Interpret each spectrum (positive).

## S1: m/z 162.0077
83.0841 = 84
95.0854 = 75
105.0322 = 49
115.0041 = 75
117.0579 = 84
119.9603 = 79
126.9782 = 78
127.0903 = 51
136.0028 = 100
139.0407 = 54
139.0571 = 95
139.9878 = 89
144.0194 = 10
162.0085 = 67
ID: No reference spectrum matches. No formula scored well. Losses from the precursor: C3H6 to 119.9603. RT 321 s.

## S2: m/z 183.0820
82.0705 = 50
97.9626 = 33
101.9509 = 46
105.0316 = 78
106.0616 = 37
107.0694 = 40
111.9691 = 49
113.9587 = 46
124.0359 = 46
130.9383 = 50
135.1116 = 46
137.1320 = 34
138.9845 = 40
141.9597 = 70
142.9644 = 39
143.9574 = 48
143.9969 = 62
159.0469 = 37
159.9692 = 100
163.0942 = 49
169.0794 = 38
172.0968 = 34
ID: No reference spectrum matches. No formula scored well. RT 349 s.

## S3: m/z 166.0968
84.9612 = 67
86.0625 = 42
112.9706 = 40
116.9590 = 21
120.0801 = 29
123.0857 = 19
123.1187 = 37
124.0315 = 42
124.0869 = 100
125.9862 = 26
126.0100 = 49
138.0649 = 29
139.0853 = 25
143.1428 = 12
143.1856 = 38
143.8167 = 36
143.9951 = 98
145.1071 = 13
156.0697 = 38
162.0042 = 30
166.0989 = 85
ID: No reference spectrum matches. No formula scored well. Losses from the precursor: HCN to 139.0853, C2H4 to 138.0649, C2H2O to 124.0869. RT 354 s.

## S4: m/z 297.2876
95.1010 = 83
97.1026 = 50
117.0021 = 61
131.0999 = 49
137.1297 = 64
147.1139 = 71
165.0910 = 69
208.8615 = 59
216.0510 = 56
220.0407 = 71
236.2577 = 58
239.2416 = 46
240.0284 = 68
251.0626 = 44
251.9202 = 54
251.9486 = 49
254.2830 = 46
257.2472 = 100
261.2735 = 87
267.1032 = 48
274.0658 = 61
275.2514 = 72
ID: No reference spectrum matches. No formula scored well. Losses from the precursor: HNCO to 254.2830. By mass alone: 97.1026 C7H13+. RT 369 s.

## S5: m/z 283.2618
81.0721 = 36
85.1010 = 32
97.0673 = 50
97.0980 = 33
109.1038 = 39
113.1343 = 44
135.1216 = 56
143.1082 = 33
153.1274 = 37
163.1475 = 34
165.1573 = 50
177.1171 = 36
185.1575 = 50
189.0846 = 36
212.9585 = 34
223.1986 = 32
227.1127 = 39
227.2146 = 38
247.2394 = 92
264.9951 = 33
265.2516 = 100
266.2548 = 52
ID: Best ion formula, uncertain: C18H35O2+. This scan alone may not settle the call. Much of the strong signal is not assigned to this ion. RT 395 s.

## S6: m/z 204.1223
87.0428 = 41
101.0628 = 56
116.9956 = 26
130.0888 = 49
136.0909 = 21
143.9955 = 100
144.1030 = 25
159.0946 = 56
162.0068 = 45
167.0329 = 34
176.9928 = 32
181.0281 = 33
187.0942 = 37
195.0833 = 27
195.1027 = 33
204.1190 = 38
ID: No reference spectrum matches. No formula scored well. Losses from the precursor: NH3 to 187.0942. By mass alone: 87.0428 C4H7O2+. RT 402 s.

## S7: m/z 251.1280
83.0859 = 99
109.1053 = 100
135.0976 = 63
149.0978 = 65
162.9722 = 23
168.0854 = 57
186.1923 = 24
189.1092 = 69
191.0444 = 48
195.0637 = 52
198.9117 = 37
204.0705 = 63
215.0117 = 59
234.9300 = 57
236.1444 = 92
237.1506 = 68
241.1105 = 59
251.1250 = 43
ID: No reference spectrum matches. No formula scored well. Losses from the precursor: C4H8 to 195.0637. By mass alone: 83.0859 C6H11+. RT 411 s.

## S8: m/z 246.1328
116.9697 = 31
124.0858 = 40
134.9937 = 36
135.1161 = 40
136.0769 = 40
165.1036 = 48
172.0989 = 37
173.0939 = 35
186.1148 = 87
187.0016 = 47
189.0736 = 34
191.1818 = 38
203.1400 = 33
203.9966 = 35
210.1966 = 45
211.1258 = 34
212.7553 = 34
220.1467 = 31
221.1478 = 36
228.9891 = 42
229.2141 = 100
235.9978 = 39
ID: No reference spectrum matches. No formula scored well. RT 424 s.

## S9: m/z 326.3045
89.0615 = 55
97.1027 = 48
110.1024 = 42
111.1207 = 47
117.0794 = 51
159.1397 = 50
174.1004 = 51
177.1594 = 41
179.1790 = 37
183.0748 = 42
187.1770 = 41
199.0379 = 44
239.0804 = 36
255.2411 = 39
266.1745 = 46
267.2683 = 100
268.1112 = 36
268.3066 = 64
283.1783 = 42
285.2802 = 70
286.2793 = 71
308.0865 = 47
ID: Best ion formula, uncertain: C20H40NO2+. Much of the strong signal is not assigned to this ion. RT 455 s.

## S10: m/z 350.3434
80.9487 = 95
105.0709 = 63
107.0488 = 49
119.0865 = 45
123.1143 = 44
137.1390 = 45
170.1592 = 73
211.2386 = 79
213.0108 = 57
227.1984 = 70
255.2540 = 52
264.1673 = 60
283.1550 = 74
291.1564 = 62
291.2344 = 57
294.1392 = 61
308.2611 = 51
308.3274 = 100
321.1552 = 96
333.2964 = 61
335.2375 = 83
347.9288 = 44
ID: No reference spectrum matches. No formula scored well. By mass alone: 119.0865 C9H11+, 105.0709 C8H9+. RT 458 s.

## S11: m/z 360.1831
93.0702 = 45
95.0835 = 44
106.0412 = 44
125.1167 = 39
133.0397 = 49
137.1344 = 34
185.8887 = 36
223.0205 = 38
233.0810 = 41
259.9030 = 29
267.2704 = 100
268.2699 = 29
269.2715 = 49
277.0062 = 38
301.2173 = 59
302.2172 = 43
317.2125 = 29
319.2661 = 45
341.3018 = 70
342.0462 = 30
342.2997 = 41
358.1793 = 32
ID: Best ion formula, uncertain: C20H26NO5+. This scan alone may not settle the call. Much of the strong signal is not assigned to this ion. RT 477 s.

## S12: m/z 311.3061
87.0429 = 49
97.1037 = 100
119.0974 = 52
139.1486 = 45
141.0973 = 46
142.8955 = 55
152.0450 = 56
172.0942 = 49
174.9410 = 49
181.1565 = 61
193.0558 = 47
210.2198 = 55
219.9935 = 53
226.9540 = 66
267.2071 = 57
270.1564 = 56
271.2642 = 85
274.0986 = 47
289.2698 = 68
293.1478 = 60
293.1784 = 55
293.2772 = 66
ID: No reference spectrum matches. No formula scored well. By mass alone: 139.1486 C10H19+, 87.0429 C4H7O2+. RT 489 s.

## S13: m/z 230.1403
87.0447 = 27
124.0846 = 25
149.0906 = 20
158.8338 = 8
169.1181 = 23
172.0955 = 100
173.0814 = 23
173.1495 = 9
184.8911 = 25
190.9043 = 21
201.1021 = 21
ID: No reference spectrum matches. Ranked ion formulas (unconfirmed): C11H20NO4+ (score 0.19, explains 37%). By mass alone: 87.0447 C4H7O2+. RT 507 s.

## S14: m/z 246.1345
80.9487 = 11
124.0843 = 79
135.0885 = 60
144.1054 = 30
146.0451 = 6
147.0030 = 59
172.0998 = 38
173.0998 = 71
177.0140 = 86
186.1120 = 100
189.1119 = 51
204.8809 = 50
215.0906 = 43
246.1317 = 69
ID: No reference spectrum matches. No formula scored well. Losses from the precursor: CH5N to 215.0906, C2H4O2 to 186.1120. RT 511 s.

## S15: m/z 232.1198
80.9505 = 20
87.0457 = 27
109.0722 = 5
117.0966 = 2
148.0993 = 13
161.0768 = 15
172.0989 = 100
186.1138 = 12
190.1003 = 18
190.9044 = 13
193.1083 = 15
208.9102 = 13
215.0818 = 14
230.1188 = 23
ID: Best ion formula, uncertain: C10H18NO5+. Another ion of the same compound would help confirm this. Much of the strong signal is not assigned to this ion. RT 514 s.

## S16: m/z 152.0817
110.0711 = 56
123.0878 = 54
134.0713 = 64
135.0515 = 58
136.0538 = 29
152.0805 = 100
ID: C7H10N3O+; most likely C7H9N3O as [M+H]+. No structure assigned. RT 586 s.

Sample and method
Source: Homo sapiens
Mass spectrometer: maXis (Bruker Daltonics maXis series)
Preparation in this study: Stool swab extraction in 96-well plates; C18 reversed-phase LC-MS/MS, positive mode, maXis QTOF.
Study design: Human stool samples were profiled to compare high and low biomass swab and extraction approaches by LC-MS/MS. Runs include a dilution series of a stool sample and plate-based swab extractions.
Sample: material: human stool
Study: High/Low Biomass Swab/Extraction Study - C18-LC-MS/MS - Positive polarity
